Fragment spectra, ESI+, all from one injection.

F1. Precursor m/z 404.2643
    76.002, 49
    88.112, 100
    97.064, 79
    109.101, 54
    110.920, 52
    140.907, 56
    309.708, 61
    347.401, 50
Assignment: Ion formula probably C20H38NO7+. This scan alone may not settle the call. Estimated probability 0.86. The spectrum may be mixed. Eluted at 2.2 min. Collision energy 30.
Assigned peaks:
  76.002: CH2NO3+
  88.112: C5H14N+
  97.064: C6H9O+
  109.101: C8H13+

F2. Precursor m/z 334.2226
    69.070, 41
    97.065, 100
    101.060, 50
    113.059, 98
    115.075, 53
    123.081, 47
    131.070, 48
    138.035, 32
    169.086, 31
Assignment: Ion C16H32NO6+, likely [M+NH4]+ of C16H28O6; structure open. Estimated probability 0.74. The spectrum may be mixed. Eluted at 2.2 min. Collision energy 30.
Assigned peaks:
  69.070: C5H9+
  97.065: C6H9O+
  101.060: C5H9O2+
  113.059: C6H9O2+
  115.075: C6H11O2+
  123.081: C8H11O+
  131.070: C6H11O3+
  169.086: C9H13O3+

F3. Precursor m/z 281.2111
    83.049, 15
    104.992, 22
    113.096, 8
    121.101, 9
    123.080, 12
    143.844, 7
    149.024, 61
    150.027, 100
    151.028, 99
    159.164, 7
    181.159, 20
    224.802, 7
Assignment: By mass alone: 123.080 C8H11O+, 121.101 C9H13+, 113.096 C7H13O+, 83.049 C5H7O+. No formula scored well. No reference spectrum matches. The spectrum may be mixed. Eluted at 2.2 min. Collision energy 30.

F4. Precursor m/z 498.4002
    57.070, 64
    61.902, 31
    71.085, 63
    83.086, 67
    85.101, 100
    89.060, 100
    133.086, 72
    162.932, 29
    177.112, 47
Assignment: Ion C25H56NO8+, likely [M+NH4]+ of C25H52O8; structure open. Class: Organooxygen compounds. Estimated probability 0.78. Eluted at 2.2 min. Collision energy 30.
Assigned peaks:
  57.070: C4H9+
  71.085: C5H11+
  83.086: C6H11+
  85.101: C6H13+
  89.060: C4H9O2+
  133.086: C6H13O3+
  177.112: C8H17O4+
Chance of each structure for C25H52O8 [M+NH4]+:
  CCCCCCCCCCCOCCOCCOCCOCCOCCOCCOCCO (0.46)
  other (0.54)

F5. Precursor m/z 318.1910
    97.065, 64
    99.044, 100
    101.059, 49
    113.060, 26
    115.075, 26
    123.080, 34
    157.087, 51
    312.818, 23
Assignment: Ion formula probably C15H28NO6+. Estimated probability 0.87. Eluted at 2.3 min. Collision energy 30.
Assigned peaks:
  97.065: C6H9O+
  99.044: C5H7O2+
  101.059: C5H9O2+
  113.060: C6H9O2+
  115.075: C6H11O2+
  123.080: C8H11O+
  157.087: C8H13O3+

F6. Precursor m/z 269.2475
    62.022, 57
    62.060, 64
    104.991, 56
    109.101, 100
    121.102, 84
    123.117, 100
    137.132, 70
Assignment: Ion formula probably C17H33O2+. Estimated probability 0.84. The spectrum may be mixed. Eluted at 2.2 min. Collision energy 30.
Assigned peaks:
  109.101: C8H13+
  121.102: C9H13+
  123.117: C9H15+
  137.132: C10H17+
Chance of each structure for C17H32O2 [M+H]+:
  CC(C)C1C(O)CC2C(C)(C)CCCC2(C)C1CO (0.08)
  2,4-Heptadecanedione, CCCCCCCCCCCCCC(=O)CC(C)=O (0.07)
  2,6-dimethyl-9,9-di(propan-2-yloxy)nona-2,6-diene, CC(C)=CCCC(C)=CCC(OC(C)C)OC(C)C (0.05)
  CC1(C)CCCC2(C)C1CCC(C)(O)C2CCCO (in silico) (0.03)
  other (0.77)

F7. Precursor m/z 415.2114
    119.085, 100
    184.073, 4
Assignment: Ion formula probably C24H31O6+. Estimated probability 0.89. Eluted at 2.2 min. Collision energy 30.
Assigned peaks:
  119.085: C9H11+
Chance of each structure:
  Schizandrin, COc1cc2c(c(OC)c1OC)-c1c(cc(OC)c(OC)c1OC)CC(C)(O)C(C)C2 as [M+H-H2O]+ (0.26)
  Dimethyldibenzylidene sorbitol, Cc1ccc(C2OC3COC(c4ccc(C)c(C)c4)OC3C(C(O)CO)O2)cc1C as [M+H]+ (0.05)
  other (0.69)

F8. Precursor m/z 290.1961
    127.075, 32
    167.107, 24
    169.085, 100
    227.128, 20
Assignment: Ion formula probably C14H28NO5+. This scan alone may not settle the call. Much of the strong signal is not assigned to this ion. The spectrum may be mixed. Eluted at 2.2 min. Collision energy 30.

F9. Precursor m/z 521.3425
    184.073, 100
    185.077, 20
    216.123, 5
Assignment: Likely the lipid LPC 18:2 (C26H50NO7P, [M+H]+). The selected precursor is its M+1 isotope peak. Estimated probability 0.78. Eluted at 2.2 min. Collision energy 30.

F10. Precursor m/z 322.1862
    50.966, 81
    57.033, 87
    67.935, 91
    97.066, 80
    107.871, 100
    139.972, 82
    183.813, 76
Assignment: Ion formula probably C14H28NO7+. Another ion of the same compound would help confirm this. Much of the strong signal is not assigned to this ion. Eluted at 2.2 min. Collision energy 30.

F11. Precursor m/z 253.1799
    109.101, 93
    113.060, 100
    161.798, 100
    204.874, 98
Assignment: Ion formula probably C15H25O3+. Much of the strong signal is not assigned to this ion. The spectrum may be mixed. Eluted at 2.2 min. Collision energy 30.

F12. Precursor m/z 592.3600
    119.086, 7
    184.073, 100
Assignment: A weak lead: PS 23:0, C29H56NO10P, [M+H-H2O]+. This scan alone may not settle the call. Estimated probability 0.67. Eluted at 2.2 min. Collision energy 30.
Assigned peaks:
  119.086: C9H11+
  184.073: C5H15NO4P+

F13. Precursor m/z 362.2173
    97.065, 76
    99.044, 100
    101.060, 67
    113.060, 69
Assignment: Ion C17H32NO7+, likely [M+NH4]+ of C17H28O7; structure open. Estimated probability 0.72. Eluted at 2.3 min. Collision energy 30.
Assigned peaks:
  97.065: C6H9O+
  99.044: C5H7O2+
  101.060: C5H9O2+
  113.060: C6H9O2+
Chance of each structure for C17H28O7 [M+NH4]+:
  [6-oxo-6-(2-prop-2-enoyloxyethoxy)hexyl] 6-hydroxyhexanoate, C=CC(=O)OCCOC(=O)CCCCCOC(=O)CCCCCO (0.11)
  C=CC(=O)OCCCOC(C1COC(C)(C)O1)C1COC(C)(C)O1 (0.04)
  other (0.85)

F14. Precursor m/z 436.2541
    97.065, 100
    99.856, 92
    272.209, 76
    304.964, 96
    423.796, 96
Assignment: Ion formula probably C20H38NO9+. Another ion of the same compound would help confirm this. Much of the strong signal is not assigned to this ion. Eluted at 2.2 min. Collision energy 30.

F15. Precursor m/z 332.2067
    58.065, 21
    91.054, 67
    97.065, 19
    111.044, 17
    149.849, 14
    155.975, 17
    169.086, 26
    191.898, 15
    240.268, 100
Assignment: Ion formula probably C16H30NO6+. This scan alone may not settle the call. Estimated probability 0.78. The spectrum may be mixed. Eluted at 2.2 min. Collision energy 30.
Assigned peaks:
  58.065: C3H8N+
  91.054: C7H7+
  97.065: C6H9O+
  111.044: C6H7O2+
  169.086: C9H13O3+

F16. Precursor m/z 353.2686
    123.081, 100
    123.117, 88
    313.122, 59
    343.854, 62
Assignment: Ion formula probably C21H37O4+. Estimated probability 0.82. The spectrum may be mixed. Eluted at 2.2 min. Collision energy 30.
Assigned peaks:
  123.081: C8H11O+
  123.117: C9H15+
Chance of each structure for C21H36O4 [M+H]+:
  CCC=CC(CC)CC(C)=CC1(CC)CC(CC)C(CC(=O)O)OO1 (0.09)
  C=C(CC(O)C(C)=CCCC1(C)OC1CCC1(C)OC1CO)C(C)C (0.03)
  other (0.88)

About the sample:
Sample origin: Caenorhabditis elegans
Instrument: Thermo Orbitrap ID-X Tribrid
Sample metadata: method: positive mode lipidomics, C18; medium: NGM plates with OP50, 51 mM NaCl; time: day 1 adult; genotype: osm-8(dr170) ptr-23(dr180) double mutant; material: whole worms (day 1 adults); sample source: C.Elegans tissue
Dataset: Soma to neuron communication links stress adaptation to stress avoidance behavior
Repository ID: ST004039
